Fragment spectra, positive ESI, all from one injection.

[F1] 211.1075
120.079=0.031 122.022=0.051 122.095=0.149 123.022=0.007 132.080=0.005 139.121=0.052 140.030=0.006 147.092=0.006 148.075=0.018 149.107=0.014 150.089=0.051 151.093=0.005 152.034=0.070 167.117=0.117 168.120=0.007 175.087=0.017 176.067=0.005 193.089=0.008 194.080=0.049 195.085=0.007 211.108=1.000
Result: Ion formula C10H15N2O3+; adduct and structure open. A better scan would help confirm this. Retention 2.0 min.

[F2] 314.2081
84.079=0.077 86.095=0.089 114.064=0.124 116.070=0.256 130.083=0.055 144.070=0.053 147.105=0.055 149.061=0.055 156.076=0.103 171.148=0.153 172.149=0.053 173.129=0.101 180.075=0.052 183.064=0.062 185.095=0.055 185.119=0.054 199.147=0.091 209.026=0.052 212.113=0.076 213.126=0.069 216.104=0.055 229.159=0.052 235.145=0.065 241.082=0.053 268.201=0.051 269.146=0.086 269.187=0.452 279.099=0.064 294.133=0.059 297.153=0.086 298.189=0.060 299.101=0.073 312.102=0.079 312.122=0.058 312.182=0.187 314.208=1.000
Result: Ion formula probably C15H28N3O4+. A better scan would help confirm this. Retention 2.0 min.

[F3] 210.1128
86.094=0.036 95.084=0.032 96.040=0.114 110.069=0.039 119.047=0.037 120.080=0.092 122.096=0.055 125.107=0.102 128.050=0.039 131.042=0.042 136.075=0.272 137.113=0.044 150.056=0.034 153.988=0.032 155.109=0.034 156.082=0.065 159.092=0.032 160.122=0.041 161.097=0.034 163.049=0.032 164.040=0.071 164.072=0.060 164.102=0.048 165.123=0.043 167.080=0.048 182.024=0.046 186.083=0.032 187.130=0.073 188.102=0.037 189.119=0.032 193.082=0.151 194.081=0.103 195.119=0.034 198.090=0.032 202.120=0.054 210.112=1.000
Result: Ion C11H16NO3+, likely [M+H]+ of C11H15NO3; structure open. Retention 2.1 min.

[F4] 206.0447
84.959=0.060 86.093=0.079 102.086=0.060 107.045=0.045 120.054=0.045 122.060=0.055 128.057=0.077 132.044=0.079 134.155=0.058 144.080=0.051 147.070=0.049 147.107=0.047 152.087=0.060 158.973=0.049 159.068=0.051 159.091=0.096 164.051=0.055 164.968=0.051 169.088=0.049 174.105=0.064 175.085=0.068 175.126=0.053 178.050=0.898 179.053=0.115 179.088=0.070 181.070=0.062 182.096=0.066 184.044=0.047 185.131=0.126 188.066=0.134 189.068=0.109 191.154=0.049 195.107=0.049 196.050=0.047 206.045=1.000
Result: Ion C10H8NO4+, likely [M+H]+ of C10H7NO4; structure open. Retention 2.0 min.
Chance of each structure for C10H7NO4 [M+H]+: xanthurenic acid, O=C(O)c1cc(O)c2cccc(O)c2n1 (0.34); 8,9-dihydro-7H-furo[3,4-g]indolizine-1,3,5-trione, O=C1OC(=O)c2c1cc(=O)n1c2CCC1 (0.04); something else (0.62)

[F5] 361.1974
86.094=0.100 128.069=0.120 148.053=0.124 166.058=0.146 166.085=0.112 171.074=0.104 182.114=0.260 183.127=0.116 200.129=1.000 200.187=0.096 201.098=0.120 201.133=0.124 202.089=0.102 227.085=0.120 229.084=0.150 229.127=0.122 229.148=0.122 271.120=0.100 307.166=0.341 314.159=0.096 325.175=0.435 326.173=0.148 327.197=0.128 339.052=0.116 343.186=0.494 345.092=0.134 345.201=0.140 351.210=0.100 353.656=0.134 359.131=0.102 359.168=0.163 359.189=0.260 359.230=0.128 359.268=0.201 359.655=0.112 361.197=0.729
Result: Ion formula probably C16H29N2O7+. A better scan would help confirm this. Retention 2.1 min.

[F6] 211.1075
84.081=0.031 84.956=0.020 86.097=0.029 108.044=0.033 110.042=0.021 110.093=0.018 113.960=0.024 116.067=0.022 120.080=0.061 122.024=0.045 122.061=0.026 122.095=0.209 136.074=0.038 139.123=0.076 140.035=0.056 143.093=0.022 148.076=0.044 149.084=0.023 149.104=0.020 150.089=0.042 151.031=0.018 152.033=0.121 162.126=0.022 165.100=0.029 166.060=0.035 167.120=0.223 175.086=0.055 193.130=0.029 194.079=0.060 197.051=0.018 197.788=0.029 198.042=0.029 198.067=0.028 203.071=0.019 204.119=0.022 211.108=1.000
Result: Ion formula C10H15N2O3+; adduct and structure open. A better scan would help confirm this. Retention 2.0 min.

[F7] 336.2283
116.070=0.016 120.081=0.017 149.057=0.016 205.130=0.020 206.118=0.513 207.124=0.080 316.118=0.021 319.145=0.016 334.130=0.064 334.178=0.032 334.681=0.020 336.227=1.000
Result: Formula candidates: C18H30N3O3+, score 0.78. If right, neutral C18H29N3O3, [M+H]+. Retention 2.1 min.

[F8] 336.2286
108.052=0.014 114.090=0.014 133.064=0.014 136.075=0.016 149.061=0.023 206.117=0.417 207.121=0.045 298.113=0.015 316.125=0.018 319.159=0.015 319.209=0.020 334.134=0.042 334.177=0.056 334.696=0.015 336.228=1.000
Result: Formula candidates: C18H30N3O3+, score 0.10. Retention 2.1 min.

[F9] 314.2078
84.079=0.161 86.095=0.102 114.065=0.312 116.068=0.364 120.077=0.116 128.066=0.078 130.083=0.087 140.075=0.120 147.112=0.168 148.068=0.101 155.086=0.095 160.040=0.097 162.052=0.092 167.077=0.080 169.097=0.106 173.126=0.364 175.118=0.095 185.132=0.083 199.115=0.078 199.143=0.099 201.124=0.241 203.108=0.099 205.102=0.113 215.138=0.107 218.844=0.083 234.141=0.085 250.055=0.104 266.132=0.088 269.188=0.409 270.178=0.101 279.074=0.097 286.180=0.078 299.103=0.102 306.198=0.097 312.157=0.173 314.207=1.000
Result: Ion formula probably C15H28N3O4+. A better scan would help confirm this. Retention 2.0 min.

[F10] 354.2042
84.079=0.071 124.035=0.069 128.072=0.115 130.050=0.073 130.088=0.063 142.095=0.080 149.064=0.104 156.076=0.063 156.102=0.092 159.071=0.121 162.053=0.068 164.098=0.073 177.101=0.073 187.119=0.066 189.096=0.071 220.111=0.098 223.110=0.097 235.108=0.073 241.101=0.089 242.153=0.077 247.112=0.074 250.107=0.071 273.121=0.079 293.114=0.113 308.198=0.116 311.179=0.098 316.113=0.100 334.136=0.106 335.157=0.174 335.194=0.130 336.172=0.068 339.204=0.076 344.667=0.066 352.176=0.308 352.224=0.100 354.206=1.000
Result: Neutral losses: CH2O2 to 308.198. Low-mass fragments fit 156.102 C8H14NO2+, 130.050 C5H8NO3+. Retention 2.1 min.

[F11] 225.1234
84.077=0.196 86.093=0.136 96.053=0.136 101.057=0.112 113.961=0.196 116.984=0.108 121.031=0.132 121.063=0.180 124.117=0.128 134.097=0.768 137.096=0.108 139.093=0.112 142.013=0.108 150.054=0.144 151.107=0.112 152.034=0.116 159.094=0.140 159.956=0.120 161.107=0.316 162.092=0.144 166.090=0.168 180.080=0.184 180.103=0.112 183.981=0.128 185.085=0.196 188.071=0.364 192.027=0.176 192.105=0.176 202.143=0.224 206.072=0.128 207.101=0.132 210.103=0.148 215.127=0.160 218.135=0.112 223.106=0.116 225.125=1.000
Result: Neutral losses: CH2O2 + H2O to 161.107. Low-mass fragments fit 161.107 C10H13N2+, 137.096 C9H13O+. Retention 2.1 min.

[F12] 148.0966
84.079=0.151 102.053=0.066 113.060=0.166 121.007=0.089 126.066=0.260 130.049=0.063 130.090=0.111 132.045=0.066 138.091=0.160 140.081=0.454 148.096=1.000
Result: Ion formula probably C6H14NO3+. Retention 2.0 min.

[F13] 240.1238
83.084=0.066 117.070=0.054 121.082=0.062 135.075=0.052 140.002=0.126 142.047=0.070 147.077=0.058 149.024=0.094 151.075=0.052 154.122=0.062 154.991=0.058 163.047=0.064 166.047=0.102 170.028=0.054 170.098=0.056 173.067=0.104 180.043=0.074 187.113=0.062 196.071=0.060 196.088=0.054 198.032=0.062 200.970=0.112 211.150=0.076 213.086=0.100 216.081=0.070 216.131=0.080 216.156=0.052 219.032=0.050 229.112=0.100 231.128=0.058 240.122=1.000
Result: Ion formula probably C12H18NO4+. A better scan would help confirm this. Retention 2.1 min.

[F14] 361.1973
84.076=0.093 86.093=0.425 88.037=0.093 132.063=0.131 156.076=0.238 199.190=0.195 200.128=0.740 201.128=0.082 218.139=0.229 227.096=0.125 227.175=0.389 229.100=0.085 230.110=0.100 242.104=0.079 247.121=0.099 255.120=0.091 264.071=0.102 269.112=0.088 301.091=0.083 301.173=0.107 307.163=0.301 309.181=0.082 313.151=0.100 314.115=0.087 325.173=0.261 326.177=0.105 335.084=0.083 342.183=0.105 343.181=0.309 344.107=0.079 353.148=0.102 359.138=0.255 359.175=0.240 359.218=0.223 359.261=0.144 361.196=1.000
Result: Ion formula probably C16H29N2O7+. A better scan would help confirm this. Retention 2.1 min.

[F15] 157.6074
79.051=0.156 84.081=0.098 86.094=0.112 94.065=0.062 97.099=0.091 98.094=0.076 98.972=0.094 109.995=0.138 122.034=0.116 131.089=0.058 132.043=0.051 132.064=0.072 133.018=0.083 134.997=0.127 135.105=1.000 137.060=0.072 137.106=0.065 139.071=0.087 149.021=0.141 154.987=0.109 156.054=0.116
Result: Unassigned. Retention 2.0 min.

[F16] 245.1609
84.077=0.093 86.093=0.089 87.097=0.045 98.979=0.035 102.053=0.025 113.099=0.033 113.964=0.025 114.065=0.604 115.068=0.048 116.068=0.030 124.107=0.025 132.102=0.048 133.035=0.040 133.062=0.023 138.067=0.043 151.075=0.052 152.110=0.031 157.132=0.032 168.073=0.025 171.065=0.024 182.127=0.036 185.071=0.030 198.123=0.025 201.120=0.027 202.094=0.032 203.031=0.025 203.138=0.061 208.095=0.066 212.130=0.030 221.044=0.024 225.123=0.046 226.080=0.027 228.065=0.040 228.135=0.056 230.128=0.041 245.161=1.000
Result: Ion C10H21N4O3+, likely [M+H]+ of C10H20N4O3; structure open. Retention 2.0 min.

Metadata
Source: Mus musculus
Instrument: maXis
Preparation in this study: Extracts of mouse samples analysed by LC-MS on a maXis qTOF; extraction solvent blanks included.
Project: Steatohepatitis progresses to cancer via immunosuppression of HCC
